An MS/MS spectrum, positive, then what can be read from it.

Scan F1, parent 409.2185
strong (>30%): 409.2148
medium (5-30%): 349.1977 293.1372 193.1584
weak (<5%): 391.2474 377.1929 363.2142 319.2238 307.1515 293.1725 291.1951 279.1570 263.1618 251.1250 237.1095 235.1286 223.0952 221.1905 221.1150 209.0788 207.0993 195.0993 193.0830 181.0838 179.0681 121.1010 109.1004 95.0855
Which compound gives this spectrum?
Losses from the precursor: CH4O to 377.1929, C2H4O2 to 349.1977, C6H10O4 to 263.1618. Low-mass fragments fit 121.1010 C9H13+, 109.1004 C8H13+, 95.0855 C7H11+. Elutes at 472 s.

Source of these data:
Source given for the study: environmental samples
MS platform: LTQ Orbitrap Elite
Material: sea spray aerosol on filter
Data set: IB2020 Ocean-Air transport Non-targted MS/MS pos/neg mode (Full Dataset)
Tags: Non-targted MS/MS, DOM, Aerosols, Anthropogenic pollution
